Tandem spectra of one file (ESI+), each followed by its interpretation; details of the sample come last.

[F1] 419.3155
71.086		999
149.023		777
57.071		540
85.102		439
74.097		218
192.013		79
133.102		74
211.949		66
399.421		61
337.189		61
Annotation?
C26H43O4+; most likely C26H42O4 as [M+H]+. No structure assigned. Class: Benzene and substituted derivatives. Confidence 0.95. RT 8.5 min.
Ranked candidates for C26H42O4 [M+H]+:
Diisononyl phthalate, CC(C)CCCCCCOC(=O)c1ccccc1C(=O)OCCCCCCC(C)C: 0.30
Bis(3,5,5-trimethylhexyl) phthalate, CC(CCOC(=O)c1ccccc1C(=O)OCCC(C)CC(C)(C)C)CC(C)(C)C: 0.05
bis(2,4-dimethylheptyl) benzene-1,2-dicarboxylate, CCCC(C)CC(C)COC(=O)c1ccccc1C(=O)OCC(C)CC(C)CCC: 0.03
not listed: 0.62
Peak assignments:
149.023: C8H5O3+
133.102: C10H13+
85.102: C6H13+
71.086: C5H11+
57.071: C4H9+

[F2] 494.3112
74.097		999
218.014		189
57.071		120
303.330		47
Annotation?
Best ion formula, uncertain: C27H44NO7+. Another ion of the same compound would help confirm this. Confidence 0.73. RT 8.4 min.
Peak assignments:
74.097: C4H12N+
57.071: C4H9+

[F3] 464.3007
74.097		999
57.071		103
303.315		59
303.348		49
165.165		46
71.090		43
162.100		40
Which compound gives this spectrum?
Best ion formula, uncertain: C26H42NO6+. This scan alone may not settle the call. Confidence 0.83. RT 8.3 min.
Peak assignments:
165.165: C12H21+
74.097: C4H12N+
57.071: C4H9+

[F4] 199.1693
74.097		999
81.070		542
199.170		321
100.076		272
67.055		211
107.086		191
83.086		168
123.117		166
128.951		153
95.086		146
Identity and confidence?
Composition C12H23O2+; not identified further. Confidence 1.00. RT 8.0 min.
Peak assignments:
199.170: C12H23O2+ (precursor)
123.117: C9H15+ (C3H8O2 lost)
107.086: C8H11+ (C4H12O2 lost)
95.086: C7H11+
83.086: C6H11+
81.070: C6H9+
67.055: C5H7+

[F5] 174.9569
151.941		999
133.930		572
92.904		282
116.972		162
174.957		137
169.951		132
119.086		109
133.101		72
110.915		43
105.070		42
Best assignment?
Likely inorganic or metal-containing ion. Confidence 0.80. RT 7.9 min.

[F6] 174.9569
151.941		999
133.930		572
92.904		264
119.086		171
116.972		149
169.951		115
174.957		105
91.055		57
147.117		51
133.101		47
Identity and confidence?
Likely inorganic or metal-containing ion. Confidence 0.80. RT 8.3 min.

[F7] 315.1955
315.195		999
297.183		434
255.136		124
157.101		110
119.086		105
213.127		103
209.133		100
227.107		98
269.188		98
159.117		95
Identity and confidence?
Composition C20H27O3+; not identified further. Confidence 0.99. RT 8.1 min.
Peak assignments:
315.195: C20H27O3+ (precursor)
227.107: C15H15O2+ (C5H12O lost)
213.127: C15H17O+
209.133: C16H17+
159.117: C12H15+
157.101: C12H13+
119.086: C9H11+

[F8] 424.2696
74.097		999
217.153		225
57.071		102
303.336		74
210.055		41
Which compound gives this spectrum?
Best ion formula, uncertain: C23H38NO6+. Confidence 0.51. RT 7.9 min.
Peak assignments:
210.055: C13H8NO2+
74.097: C4H12N+
57.071: C4H9+

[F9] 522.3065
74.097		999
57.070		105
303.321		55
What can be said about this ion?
Best ion formula, uncertain: C28H44NO8+. Confidence 0.53. RT 8.0 min.
Peak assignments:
74.097: C4H12N+
57.070: C4H9+

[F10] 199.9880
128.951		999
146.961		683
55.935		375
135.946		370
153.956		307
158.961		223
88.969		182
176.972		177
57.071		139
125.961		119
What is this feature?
Likely inorganic or metal-containing ion. Confidence 0.80. RT 8.1 min.

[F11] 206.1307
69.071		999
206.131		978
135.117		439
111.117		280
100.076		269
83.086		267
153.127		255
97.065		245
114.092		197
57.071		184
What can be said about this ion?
By mass alone: 135.117 C10H15+, 114.092 C6H12NO+, 111.117 C8H15+, 100.076 C5H10NO+, 97.065 C6H9O+, 83.086 C6H11+, 69.071 C5H9+. RT 7.9 min.

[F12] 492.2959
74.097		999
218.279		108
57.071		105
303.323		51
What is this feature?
Formula candidates: C27H42NO7+ (47% of fragment height). By mass alone: 74.097 C4H12N+, 57.071 C4H9+. RT 8.1 min.

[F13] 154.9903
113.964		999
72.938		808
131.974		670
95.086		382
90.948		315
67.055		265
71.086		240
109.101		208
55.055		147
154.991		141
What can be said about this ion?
Reads as iron adduct ion (FeC4H7N2O+). Confidence 0.95. RT 8.0 min.

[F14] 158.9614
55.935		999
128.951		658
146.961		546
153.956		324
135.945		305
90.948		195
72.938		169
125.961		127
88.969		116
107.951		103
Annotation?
Likely inorganic or metal-containing ion. Confidence 0.80. RT 8.1 min.

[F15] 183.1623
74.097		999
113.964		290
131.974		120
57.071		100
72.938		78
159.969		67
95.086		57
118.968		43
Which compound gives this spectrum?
By mass alone: 74.097 C4H12N+. RT 8.5 min.

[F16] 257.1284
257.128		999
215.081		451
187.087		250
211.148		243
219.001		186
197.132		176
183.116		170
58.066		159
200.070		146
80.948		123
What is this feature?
Losses from the precursor: C3H6 to 215.081. By mass alone: 58.066 C3H8N+. RT 8.2 min.

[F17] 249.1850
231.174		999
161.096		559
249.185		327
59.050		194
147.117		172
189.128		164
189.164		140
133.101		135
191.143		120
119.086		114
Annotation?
C16H25O2+; most likely C16H24O2 as [M+H]+. No structure assigned. Confidence 0.77. RT 8.4 min.
Peak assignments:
249.185: C16H25O2+ (precursor)
231.174: C16H23O+ (H2O lost)
191.143: C13H19O+ (C3H6O lost)
189.164: C14H21+ (C2H4O2 lost)
189.128: C13H17O+ (C3H8O lost)
161.096: C11H13O+ (C5H12O lost)
147.117: C11H15+
133.101: C10H13+
119.086: C9H11+
59.050: C3H7O+

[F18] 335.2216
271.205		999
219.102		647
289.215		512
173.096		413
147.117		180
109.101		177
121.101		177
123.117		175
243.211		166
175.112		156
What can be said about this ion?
C20H31O4+; most likely C20H30O4 as [M+H]+. No structure assigned. Confidence 0.87. RT 8.2 min.
Peak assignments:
243.211: C18H27+ (C2H4O4 lost)
219.102: C13H15O3+
175.112: C12H15O+
173.096: C12H13O+
147.117: C11H15+
123.117: C9H15+
121.101: C9H13+
109.101: C8H13+

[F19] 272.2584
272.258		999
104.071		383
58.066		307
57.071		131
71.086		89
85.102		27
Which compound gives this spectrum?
[M+H]+ of C16H33NO2; probably 2-(Dodecyldimethylammonio)acetate, CCCCCCCCCCCC[N+](C)(C)CC(=O)[O-] or a near isomer. Class: Carboxylic acids and derivatives. Confidence 0.82. RT 8.1 min.
Ranked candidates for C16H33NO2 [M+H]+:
2-(Dodecyldimethylammonio)acetate, CCCCCCCCCCCC[N+](C)(C)CC(=O)[O-]: 0.82
not listed: 0.18
Peak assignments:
272.258: C16H34NO2+ (precursor)
104.071: C4H10NO2+
85.102: C6H13+
71.086: C5H11+
58.066: C3H8N+
57.071: C4H9+

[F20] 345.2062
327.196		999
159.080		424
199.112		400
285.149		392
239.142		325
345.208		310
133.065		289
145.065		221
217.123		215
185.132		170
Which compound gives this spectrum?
C21H29O4+; most likely C21H28O4 as [M+H]+. No structure assigned. Confidence 0.72. RT 8.0 min.
Ranked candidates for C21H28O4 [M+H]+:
Methyl 15-hydroxy-7-oxodehydroabietate, COC(=O)C1(C)CCCC2(C)c3ccc(C(C)(C)O)cc3C(=O)CC12: 0.08
CC(C)c1cc2c(cc1C(=O)O)C1(C)CCCC(C)(C(=O)O)C1CC2: 0.07
CC12CCC3c4ccc(O)cc4CCC3C1C(CCC(=O)O)CC2O: 0.04
CCC(C)(O)c1ccc2c(c1)C(=O)CC1C(C)(C(=O)O)CCCC21C (in silico): 0.03
not listed: 0.78
Peak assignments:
345.208: C21H29O4+ (precursor)
327.196: C21H27O3+ (H2O lost)
285.149: C18H21O3+ (C3H8O lost)
217.123: C14H17O2+
199.112: C14H15O+
185.132: C14H17+
159.080: C11H11O+
145.065: C10H9O+
133.065: C9H9O+

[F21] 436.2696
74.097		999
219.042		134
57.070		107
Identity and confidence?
Best ion formula, uncertain: C24H38NO6+. This scan alone may not settle the call. Confidence 0.72. RT 8.1 min.
Peak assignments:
74.097: C4H12N+
57.070: C4H9+

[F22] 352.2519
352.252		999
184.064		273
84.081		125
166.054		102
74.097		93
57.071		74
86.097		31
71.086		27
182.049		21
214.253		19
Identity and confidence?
Composition C17H38NO4S+; not identified further. Confidence 0.99. RT 8.1 min.
Ranked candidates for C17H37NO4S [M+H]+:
dodecyl-(2-hydroxy-3-sulfopropyl)-dimethylazanium, CCCCCCCCCCCC[N+](C)(C)CC(O)CS(=O)(=O)[O-]: 0.30
not listed: 0.70
Peak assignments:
352.252: C17H38NO4S+ (precursor)
214.253: C14H32N+
184.064: C5H14NO4S+
182.049: C5H12NO4S+
166.054: C5H12NO3S+
86.097: C5H12N+
84.081: C5H10N+
74.097: C4H12N+
71.086: C5H11+
57.071: C4H9+

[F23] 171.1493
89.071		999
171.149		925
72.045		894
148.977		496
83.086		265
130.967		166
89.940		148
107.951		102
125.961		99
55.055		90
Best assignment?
C9H19N2O+; most likely C9H18N2O as [M+H]+. No structure assigned. Confidence 0.88. RT 8.3 min.
Ranked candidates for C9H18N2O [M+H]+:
3-Cyclohexyl-1,1-dimethylurea, CN(C)C(=O)NC1CCCCC1: 0.49
not listed: 0.51
Peak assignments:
171.149: C9H19N2O+ (precursor)
89.071: C3H9N2O+ (C6H10 lost)
83.086: C6H11+ (C3H8N2O lost)
72.045: C3H6NO+ (C6H13N lost)
55.055: C4H7+

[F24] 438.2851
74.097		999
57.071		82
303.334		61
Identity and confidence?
Best ion formula, uncertain: C24H40NO6+. This scan alone may not settle the call. Confidence 0.74. RT 8.2 min.
Peak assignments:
74.097: C4H12N+
57.071: C4H9+

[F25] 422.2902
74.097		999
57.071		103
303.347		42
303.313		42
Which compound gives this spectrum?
Best ion formula, uncertain: C24H40NO5+. This scan alone may not settle the call. Confidence 0.87. RT 8.1 min.
Peak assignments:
74.097: C4H12N+
57.071: C4H9+

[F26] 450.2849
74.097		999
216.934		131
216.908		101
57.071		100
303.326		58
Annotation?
Best ion formula, uncertain: C25H40NO6+. This scan alone may not settle the call. Confidence 0.70. RT 8.1 min.
Peak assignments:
74.097: C4H12N+
57.071: C4H9+

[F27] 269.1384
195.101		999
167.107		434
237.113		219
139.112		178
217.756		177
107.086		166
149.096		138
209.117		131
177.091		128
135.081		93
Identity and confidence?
C14H21O5+; most likely C14H20O5 as [M+H]+. No structure assigned. Confidence 0.85. RT 8.3 min.
Ranked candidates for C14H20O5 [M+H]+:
COC(=O)CCc1oc(CCC(=O)OC)c(C)c1C: 0.16
COC(=O)CC1C2(C)CCCC1(C(=O)OC)CC2=O: 0.06
not listed: 0.78
Peak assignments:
237.113: C13H17O4+ (CH4O lost)
209.117: C12H17O3+ (C2H4O2 lost)
195.101: C11H15O3+ (C3H6O2 lost)
177.091: C11H13O2+ (C3H8O3 lost)
167.107: C10H15O2+
149.096: C10H13O+
139.112: C9H15O+
135.081: C9H11O+
107.086: C8H11+

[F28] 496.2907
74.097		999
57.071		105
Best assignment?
Formula candidates: C26H42NO8+ (62% of fragment height). Under C26H42NO8+: main product ions: 74.097 C4H12N+, 57.071 C4H9+. RT 8.1 min.

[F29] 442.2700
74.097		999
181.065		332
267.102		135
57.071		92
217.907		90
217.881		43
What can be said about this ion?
Formula candidates: C25H36N3O4+ (73% of fragment height). If right, neutral C25H35N3O4, [M+H]+. Under C25H36N3O4+: peaks explained: 267.102 C17H15O3+, 181.065 C13H9O+, 74.097 C4H12N+, 57.071 C4H9+. RT 7.9 min.

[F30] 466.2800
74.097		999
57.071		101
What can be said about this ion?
Formula candidates: C25H40NO7+ (39% of fragment height). By mass alone: 74.097 C4H12N+. RT 8.3 min.

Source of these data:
Source given for the study: environmental samples
Mass spectrometer: Q Exactive HF
Preparation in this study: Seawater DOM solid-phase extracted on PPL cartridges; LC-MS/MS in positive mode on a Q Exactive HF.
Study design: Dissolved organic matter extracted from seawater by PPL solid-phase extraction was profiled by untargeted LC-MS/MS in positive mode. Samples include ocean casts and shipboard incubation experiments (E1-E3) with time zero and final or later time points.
Extract: PPL solid-phase extraction
Material: seawater dissolved organic matter
Setting: incubation experiment E3
Method: LC-MS/MS positive mode, Q Exactive HF
Study: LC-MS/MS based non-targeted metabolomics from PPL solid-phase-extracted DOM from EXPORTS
Tags: DOM, LC-MS/MS
Accession: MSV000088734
